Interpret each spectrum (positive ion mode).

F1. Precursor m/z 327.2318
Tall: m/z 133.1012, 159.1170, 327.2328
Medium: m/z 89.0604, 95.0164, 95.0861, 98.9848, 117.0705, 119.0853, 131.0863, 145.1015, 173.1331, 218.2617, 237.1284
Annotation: C22H31O2+; most likely C22H30O2 as [M+H]+. No structure assigned. Likely class: Prenol lipids. Confidence 0.70. Retention time: 9.5 min.
Ranked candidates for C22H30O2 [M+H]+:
  CC(C)c1ccc2c(c1)CCC1C(C)(C=CC(=O)O)CCCC21C: 0.32
  C=Cc1cc2c(cc1C(C)C)CCC1C(C)(C(=O)O)CCCC21C: 0.17
  something else: 0.51
Assigned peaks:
  327.2328 C22H31O2+ precursor
  173.1331 C13H17+ (C9H14O2 lost)
  159.1170 C12H15+ (C10H16O2 lost)
  145.1015 C11H13+ (C11H18O2 lost)
  133.1012 C10H13+ (C12H18O2 lost)
  131.0863 C10H11+ (C12H20O2 lost)
  119.0853 C9H11+
  117.0705 C9H9+
  95.0861 C7H11+

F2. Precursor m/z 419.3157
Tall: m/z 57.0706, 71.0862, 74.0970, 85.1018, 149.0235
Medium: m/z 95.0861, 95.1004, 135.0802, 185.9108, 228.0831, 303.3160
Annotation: C26H43O4+; most likely C26H42O4 as [M+H]+. No structure assigned. Likely class: Benzene and substituted derivatives. Confidence 0.95. Retention time: 9.5 min.
Ranked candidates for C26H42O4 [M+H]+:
  Diisononyl phthalate, CC(C)CCCCCCOC(=O)c1ccccc1C(=O)OCCCCCCC(C)C: 0.30
  Bis(3,5,5-trimethylhexyl) phthalate, CC(CCOC(=O)c1ccccc1C(=O)OCCC(C)CC(C)(C)C)CC(C)(C)C: 0.05
  bis(2,4-dimethylheptyl) benzene-1,2-dicarboxylate, CCCC(C)CC(C)COC(=O)c1ccccc1C(=O)OCC(C)CC(C)CCC: 0.03
  something else: 0.62
Assigned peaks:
  149.0235 C8H5O3+
  135.0802 C9H11O+
  95.0861 C7H11+
  85.1018 C6H13+
  71.0862 C5H11+
  57.0706 C4H9+

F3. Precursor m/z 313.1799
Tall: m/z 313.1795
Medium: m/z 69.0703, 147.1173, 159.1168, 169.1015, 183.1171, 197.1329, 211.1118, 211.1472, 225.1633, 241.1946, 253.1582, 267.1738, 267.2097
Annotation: The ion is C20H25O3+. Confidence 1.00. Retention time: 9.5 min.
Assigned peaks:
  313.1795 C20H25O3+ precursor
  211.1118 C15H15O+ (C5H10O2 lost)
  197.1329 C15H17+ (C5H8O3 lost)
  183.1171 C14H15+ (C6H10O3 lost)
  169.1015 C13H13+ (C7H12O3 lost)
  159.1168 C12H15+ (C8H10O3 lost)
  147.1173 C11H15+ (C9H10O3 lost)
  69.0703 C5H9+

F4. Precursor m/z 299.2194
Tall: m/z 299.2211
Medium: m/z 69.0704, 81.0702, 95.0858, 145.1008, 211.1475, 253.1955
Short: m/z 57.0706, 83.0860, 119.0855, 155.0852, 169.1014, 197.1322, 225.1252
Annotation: The ion is C15H32NaO4+. This ion alone may not settle the call. Retention time: 9.6 min.

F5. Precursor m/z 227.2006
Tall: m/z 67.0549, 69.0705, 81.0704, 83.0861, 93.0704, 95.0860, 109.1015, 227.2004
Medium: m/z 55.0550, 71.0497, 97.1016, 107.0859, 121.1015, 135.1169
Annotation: C14H27O2+; most likely C14H26O2 as [M+H]+. No structure assigned. Confidence 0.89. Retention time: 9.6 min.
Ranked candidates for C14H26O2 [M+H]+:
  oxacyclopentadecan-8-one, O=C1CCCCCCCOCCCCCC1: 0.06
  14-hydroxytetradec-9-en-2-one, CC(=O)CCCCCCC=CCCCCO: 0.05
  tetradeca-5,9-diene-1,14-diol, OCCCCC=CCCC=CCCCCO: 0.04
  something else: 0.85
Assigned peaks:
  227.2004 C14H27O2+ precursor
  121.1015 C9H13+ (C5H14O2 lost)
  109.1015 C8H13+ (C6H14O2 lost)
  107.0859 C8H11+ (C6H16O2 lost)
  97.1016 C7H13+ (C7H14O2 lost)
  95.0860 C7H11+ (C7H16O2 lost)
  93.0704 C7H9+ (C7H18O2 lost)
  83.0861 C6H11+ (C8H16O2 lost)
  81.0704 C6H9+ (C8H18O2 lost)
  71.0497 C4H7O+ (C10H20O lost)
  69.0705 C5H9+ (C9H18O2 lost)
  67.0549 C5H7+ (C9H20O2 lost)
  55.0550 C4H7+ (C10H20O2 lost)

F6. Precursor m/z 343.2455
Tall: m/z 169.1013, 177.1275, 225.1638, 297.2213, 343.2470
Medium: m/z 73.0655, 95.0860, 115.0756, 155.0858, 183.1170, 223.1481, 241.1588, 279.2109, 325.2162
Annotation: The ion is C17H36NaO5+. This ion alone may not settle the call. Retention time: 9.6 min.

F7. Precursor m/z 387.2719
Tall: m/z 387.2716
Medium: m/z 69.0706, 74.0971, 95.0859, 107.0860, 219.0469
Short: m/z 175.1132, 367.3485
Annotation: Low-mass fragments fit 107.0860 C8H11+, 95.0859 C7H11+, 74.0971 C4H12N+. Retention time: 9.6 min.

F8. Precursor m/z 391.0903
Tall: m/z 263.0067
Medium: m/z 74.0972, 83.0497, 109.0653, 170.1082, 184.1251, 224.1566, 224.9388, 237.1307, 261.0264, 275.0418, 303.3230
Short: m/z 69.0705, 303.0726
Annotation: C20H24BrO3+; most likely C20H23BrO3 as [M+H]+. No structure assigned. Confidence 0.77. Retention time: 9.6 min.
Assigned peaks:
  263.0067 C13H12BrO+ (C7H12O2 lost)
  109.0653 C7H9O+
  83.0497 C5H7O+
  69.0705 C5H9+

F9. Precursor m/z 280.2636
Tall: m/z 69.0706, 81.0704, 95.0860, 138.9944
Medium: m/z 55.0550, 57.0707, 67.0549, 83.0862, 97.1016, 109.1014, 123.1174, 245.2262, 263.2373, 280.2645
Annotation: The ion is C18H34NO+. Confidence 0.99. Retention time: 9.6 min.
Assigned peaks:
  280.2645 C18H34NO+ precursor
  263.2373 C18H31O+ (NH3 lost)
  245.2262 C18H29+ (H2O + NH3 lost)
  123.1174 C9H15+ (C9H19NO lost)
  109.1014 C8H13+ (C10H21NO lost)
  97.1016 C7H13+ (C11H21NO lost)
  95.0860 C7H11+ (C11H23NO lost)
  83.0862 C6H11+ (C12H23NO lost)
  81.0704 C6H9+ (C12H25NO lost)
  69.0706 C5H9+
  67.0549 C5H7+
  57.0707 C4H9+
  55.0550 C4H7+

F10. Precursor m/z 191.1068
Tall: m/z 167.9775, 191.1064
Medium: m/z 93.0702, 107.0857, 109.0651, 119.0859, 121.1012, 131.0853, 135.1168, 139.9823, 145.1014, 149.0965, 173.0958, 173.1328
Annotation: The ion is C12H15O2+. Confidence 0.99. Retention time: 9.6 min.
Assigned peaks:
  191.1064 C12H15O2+ precursor
  173.0958 C12H13O+ (H2O lost)
  149.0965 C10H13O+ (C2H2O lost)
  145.1014 C11H13+ (CH2O2 lost)
  135.1168 C10H15+ (C2O2 lost)
  131.0853 C10H11+ (C2H4O2 lost)
  121.1012 C9H13+ (C3H2O2 lost)
  119.0859 C9H11+ (C3H4O2 lost)
  109.0651 C7H9O+ (C5H6O lost)
  107.0857 C8H11+ (C4H4O2 lost)
  93.0702 C7H9+ (C5H6O2 lost)

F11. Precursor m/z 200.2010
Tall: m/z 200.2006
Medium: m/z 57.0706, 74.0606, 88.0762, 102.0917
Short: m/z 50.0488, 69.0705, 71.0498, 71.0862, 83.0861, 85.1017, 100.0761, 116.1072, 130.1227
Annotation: Likely Dodecanamide, CCCCCCCCCCCC(N)=O or a close isomer (C12H25NO, [M+H]+). Likely class: Fatty Acyls. Confidence 0.76. Retention time: 9.7 min.
Ranked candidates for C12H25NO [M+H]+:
  Dodecanamide, CCCCCCCCCCCC(N)=O: 0.76
  something else: 0.24
Assigned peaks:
  200.2006 C12H26NO+ precursor
  130.1227 C7H16NO+ (C5H10 lost)
  116.1072 C6H14NO+ (C6H12 lost)
  102.0917 C5H12NO+ (C7H14 lost)
  100.0761 C5H10NO+ (C7H16 lost)
  88.0762 C4H10NO+ (C8H16 lost)
  85.1017 C6H13+ (C6H13NO lost)
  83.0861 C6H11+ (C6H15NO lost)
  74.0606 C3H8NO+ (C9H18 lost)
  71.0862 C5H11+ (C7H15NO lost)
  69.0705 C5H9+ (C7H17NO lost)
  57.0706 C4H9+ (C8H17NO lost)

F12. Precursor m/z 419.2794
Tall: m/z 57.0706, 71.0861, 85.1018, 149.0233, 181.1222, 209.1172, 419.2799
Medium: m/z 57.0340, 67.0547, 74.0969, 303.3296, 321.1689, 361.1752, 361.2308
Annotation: Likely smenopyrone, CCc1oc(C(C)C(O)C(C)C2=C(C)C(=O)C(C)C(C(C)CC)O2)c(C)c(=O)c1C or a close isomer (C25H38O5, [M+H]+). Confidence 0.83. Retention time: 9.7 min.
Ranked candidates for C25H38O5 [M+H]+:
  smenopyrone, CCc1oc(C(C)C(O)C(C)C2=C(C)C(=O)C(C)C(C(C)CC)O2)c(C)c(=O)c1C: 0.46
  something else: 0.54
Assigned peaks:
  419.2799 C25H39O5+ precursor
  209.1172 C12H17O3+
  181.1222 C11H17O2+
  149.0233 C8H5O3+
  85.1018 C6H13+
  71.0861 C5H11+
  67.0547 C5H7+
  57.0706 C4H9+
  57.0340 C3H5O+

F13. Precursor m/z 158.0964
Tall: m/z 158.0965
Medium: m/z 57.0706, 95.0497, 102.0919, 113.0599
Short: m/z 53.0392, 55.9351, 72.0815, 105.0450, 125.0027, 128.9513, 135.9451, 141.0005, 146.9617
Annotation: No confident match or formula. Retention time: 9.7 min.

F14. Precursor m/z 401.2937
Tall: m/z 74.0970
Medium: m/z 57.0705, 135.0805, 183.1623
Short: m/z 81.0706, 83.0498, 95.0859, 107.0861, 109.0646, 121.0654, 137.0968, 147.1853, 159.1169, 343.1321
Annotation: Low-mass fragments fit 135.0805 C9H11O+, 74.0970 C4H12N+, 57.0705 C4H9+. Retention time: 9.7 min.

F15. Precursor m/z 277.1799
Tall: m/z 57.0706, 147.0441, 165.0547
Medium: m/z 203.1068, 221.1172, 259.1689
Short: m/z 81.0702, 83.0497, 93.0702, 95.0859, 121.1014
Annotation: [M+H]+ of C17H24O3, probably 3,5-Di-tert-butyl-4-hydroxycinnamic acid, (E)-, CC(C)(C)c1cc(C=CC(=O)O)cc(C(C)(C)C)c1O. Likely class: Cinnamic acids and derivatives. Confidence 0.71. Retention time: 9.7 min.
Ranked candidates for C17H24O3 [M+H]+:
  3,5-Di-tert-butyl-4-hydroxycinnamic acid, (E)-, CC(C)(C)c1cc(C=CC(=O)O)cc(C(C)(C)C)c1O: 0.71
  6,8-ditert-butyl-2-hydroxy-2,3-dihydrochromen-4-one, CC(C)(C)c1cc2c(c(C(C)(C)C)c1)OC(O)CC2=O: 0.04
  something else: 0.25
Assigned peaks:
  221.1172 C13H17O3+ (piece *c1cc(C=CC(=O)O)cc(C(C)(C)C)c1O)
  203.1068 C13H15O2+ (C4H10O lost)
  165.0547 C9H9O3+ (C8H16 lost)
  147.0441 C9H7O2+ coumaroyl acylium
  83.0497 C5H7O+ (C12H18O2 lost)
  57.0706 C4H9+ (piece *C(C)(C)C)

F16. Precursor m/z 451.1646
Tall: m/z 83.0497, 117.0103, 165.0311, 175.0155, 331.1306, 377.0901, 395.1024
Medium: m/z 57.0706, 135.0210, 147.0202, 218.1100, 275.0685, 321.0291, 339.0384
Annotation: Ion formula probably C19H33O8P2+. Confidence 0.61. Retention time: 9.7 min.
Assigned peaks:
  395.1024 C15H25O8P2+ (C4H8 lost)
  321.0291 C11H15O7P2+ (C8H18O lost)
  218.1100 C17H14+•
  175.0155 C6H8O4P+
  165.0311 C5H10O4P+
  147.0202 C5H8O3P+
  135.0210 C4H8O3P+
  83.0497 C5H7O+
  57.0706 C4H9+

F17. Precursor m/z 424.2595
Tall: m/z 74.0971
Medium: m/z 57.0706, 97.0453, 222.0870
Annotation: Ion formula probably C25H34N3O3+. Confidence 0.51. Retention time: 9.7 min.
Assigned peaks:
  222.0870 C10H12N3O3+
  74.0971 C4H12N+
  57.0706 C4H9+

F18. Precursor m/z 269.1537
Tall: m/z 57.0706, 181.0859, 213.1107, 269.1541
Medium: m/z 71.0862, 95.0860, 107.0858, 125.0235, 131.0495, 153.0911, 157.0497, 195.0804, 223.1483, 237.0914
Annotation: Ion formula probably C18H21O2+. Confidence 0.81. Retention time: 9.7 min.
Assigned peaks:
  269.1541 C18H21O2+ precursor
  223.1483 C17H19+ (CH2O2 lost)
  195.0804 C14H11O+ (C4H10O lost)
  153.0911 C9H13O2+ (C9H8 lost)
  131.0495 C9H7O+ (C9H14O lost)
  107.0858 C8H11+ (C10H10O2 lost)
  95.0860 C7H11+ (C11H10O2 lost)
  71.0862 C5H11+ (C13H10O2 lost)
  57.0706 C4H9+

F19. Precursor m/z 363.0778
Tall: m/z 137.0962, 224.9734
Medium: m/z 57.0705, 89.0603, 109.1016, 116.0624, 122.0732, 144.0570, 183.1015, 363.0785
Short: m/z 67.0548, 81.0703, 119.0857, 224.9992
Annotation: Low-mass fragments fit 137.0962 C9H13O+, 109.1016 C8H13+, 89.0603 C4H9O2+, 57.0705 C4H9+. Retention time: 9.7 min.

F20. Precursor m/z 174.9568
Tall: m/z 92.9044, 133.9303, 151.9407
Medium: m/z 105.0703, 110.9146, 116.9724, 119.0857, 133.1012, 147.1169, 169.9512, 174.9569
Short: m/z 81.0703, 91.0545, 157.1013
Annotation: Likely inorganic or metal-containing ion. Confidence 0.80. Retention time: 9.8 min.

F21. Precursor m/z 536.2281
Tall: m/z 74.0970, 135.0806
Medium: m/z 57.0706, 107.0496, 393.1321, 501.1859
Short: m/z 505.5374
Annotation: Ranked ion formulas (unconfirmed): C30H34NO8+ (64% of fragment height). The first would be C30H33NO8 as [M+H]+. If C30H34NO8+: fragments: 135.0806 C9H11O+, 107.0496 C7H7O+, 74.0970 C4H12N+, 57.0706 C4H9+. Retention time: 9.8 min.

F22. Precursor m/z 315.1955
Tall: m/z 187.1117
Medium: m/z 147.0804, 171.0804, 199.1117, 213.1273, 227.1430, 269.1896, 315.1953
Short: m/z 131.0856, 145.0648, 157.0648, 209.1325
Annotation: [M+H]+ of C20H26O3; best candidate, uncertain: CC(C)c1ccc2c(c1)C(=O)CC1C(C)(C(=O)O)CCCC21C. Likely class: Prenol lipids. Confidence 0.68. Retention time: 9.8 min.
Ranked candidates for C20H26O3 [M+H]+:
  CC(C)c1ccc2c(c1)C(=O)CC1C(C)(C(=O)O)CCCC21C: 0.68
  CC(C)c1ccc2c(c1)C(=O)CC1C(C)(C)CCCC21C(=O)O: 0.06
  CC(C)c1ccc2c(c1)C(=O)CC1C(C)(OC=O)CCCC21C: 0.05
  CC(C)c1ccc2c(c1)CC(=O)C1C(C)(C(=O)O)CCCC21C: 0.04
  CC(C)c1ccc2c(c1)C(=O)CC1(C)C(C(=O)O)CCCC21C: 0.04
  something else: 0.13
Assigned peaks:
  315.1953 C20H27O3+ precursor
  227.1430 C16H19O+ (C4H8O2 lost)
  213.1273 C15H17O+ (C5H10O2 lost)
  199.1117 C14H15O+ (C6H12O2 lost)
  187.1117 C13H15O+ (C7H12O2 lost)
  171.0804 C12H11O+ (C8H16O2 lost)
  147.0804 C10H11O+ (C10H16O2 lost)
  145.0648 C10H9O+ (C10H18O2 lost)

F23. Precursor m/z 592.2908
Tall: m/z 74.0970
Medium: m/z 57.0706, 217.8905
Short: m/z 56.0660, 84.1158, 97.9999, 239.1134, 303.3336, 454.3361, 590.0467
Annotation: Ranked ion formulas (unconfirmed): C34H42NO8+ (46% of fragment height). The first would be C34H41NO8 as [M+H]+. If C34H42NO8+: main product ions: 74.0970 C4H12N+, 57.0706 C4H9+. Retention time: 9.8 min.

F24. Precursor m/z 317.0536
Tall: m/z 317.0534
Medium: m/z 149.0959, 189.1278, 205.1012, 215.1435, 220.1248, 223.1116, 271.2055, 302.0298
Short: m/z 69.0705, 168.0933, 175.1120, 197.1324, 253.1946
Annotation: Low-mass fragments fit 69.0705 C5H9+. Retention time: 9.8 min.

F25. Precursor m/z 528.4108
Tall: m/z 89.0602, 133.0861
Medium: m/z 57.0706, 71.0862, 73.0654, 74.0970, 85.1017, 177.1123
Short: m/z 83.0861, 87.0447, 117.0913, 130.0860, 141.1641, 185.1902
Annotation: Likely CCCCCCCCCCOCCOCCOCCOCCOCCOCCOCCOCCO or a close isomer (C26H54O9, [M+NH4]+). Likely class: Organooxygen compounds. Confidence 0.71. Retention time: 9.9 min.
Ranked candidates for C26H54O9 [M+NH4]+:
  CCCCCCCCCCOCCOCCOCCOCCOCCOCCOCCOCCO: 0.71
  something else: 0.29
Assigned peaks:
  177.1123 C8H17O4+
  133.0861 C6H13O3+
  89.0602 C4H9O2+
  87.0447 C4H7O2+
  85.1017 C6H13+
  73.0654 C4H9O+
  71.0862 C5H11+
  57.0706 C4H9+

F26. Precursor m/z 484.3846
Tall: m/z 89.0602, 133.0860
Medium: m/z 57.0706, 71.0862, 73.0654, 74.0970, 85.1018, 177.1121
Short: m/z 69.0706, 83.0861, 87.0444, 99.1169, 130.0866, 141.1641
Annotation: [M+NH4]+ of C24H50O8; a weak lead is CCCCCCCCCCOCCOCCOCCOCCOCCOCCOCCO or something close to it. Likely class: Organooxygen compounds. Confidence 0.65. Retention time: 9.9 min.
Ranked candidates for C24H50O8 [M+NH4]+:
  CCCCCCCCCCOCCOCCOCCOCCOCCOCCOCCO: 0.65
  something else: 0.35
Assigned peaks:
  177.1121 C8H17O4+
  133.0860 C6H13O3+
  89.0602 C4H9O2+
  87.0444 C4H7O2+
  85.1018 C6H13+
  73.0654 C4H9O+
  71.0862 C5H11+
  57.0706 C4H9+

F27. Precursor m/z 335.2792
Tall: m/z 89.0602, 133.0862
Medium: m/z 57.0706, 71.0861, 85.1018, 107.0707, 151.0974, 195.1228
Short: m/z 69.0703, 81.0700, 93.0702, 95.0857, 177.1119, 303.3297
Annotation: [M+H]+ of C18H38O5; a weak lead is 2-[2-[2-(2-decoxyethoxy)ethoxy]ethoxy]ethanol, CCCCCCCCCCOCCOCCOCCOCCO or something close to it. Likely class: Organooxygen compounds. Confidence 0.69. Retention time: 9.9 min.
Ranked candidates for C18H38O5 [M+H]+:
  2-[2-[2-(2-decoxyethoxy)ethoxy]ethoxy]ethanol, CCCCCCCCCCOCCOCCOCCOCCO: 0.69
  something else: 0.31
Assigned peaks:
  195.1228 C8H19O5+ (C10H20 lost)
  151.0974 C6H15O4+ (C12H24O lost)
  107.0707 C4H11O3+
  85.1018 C6H13+
  71.0861 C5H11+
  57.0706 C4H9+

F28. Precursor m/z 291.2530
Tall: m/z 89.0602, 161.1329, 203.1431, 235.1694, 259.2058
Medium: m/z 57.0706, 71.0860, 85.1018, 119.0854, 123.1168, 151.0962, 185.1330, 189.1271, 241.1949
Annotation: [M+H]+ of C16H34O4; a weak lead is 2-[2-(2-decoxyethoxy)ethoxy]ethanol, CCCCCCCCCCOCCOCCOCCO or something close to it. Retention time: 9.9 min.

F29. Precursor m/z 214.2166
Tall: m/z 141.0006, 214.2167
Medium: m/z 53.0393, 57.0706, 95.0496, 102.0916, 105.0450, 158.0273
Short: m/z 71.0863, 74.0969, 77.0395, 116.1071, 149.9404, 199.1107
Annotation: C13H28NO+; most likely C13H27NO as [M+H]+. No structure assigned. Retention time: 9.9 min.

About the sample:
Source given for the study: environmental samples
MS platform: Q Exactive HF
Preparation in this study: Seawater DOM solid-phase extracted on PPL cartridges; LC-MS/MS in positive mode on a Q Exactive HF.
Setting: incubation experiment E1
Material: seawater dissolved organic matter
Method: LC-MS/MS positive mode, Q Exactive HF
Extract: PPL solid-phase extraction
Title: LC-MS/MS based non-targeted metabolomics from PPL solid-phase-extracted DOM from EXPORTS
Keywords: DOM, LC-MS/MS
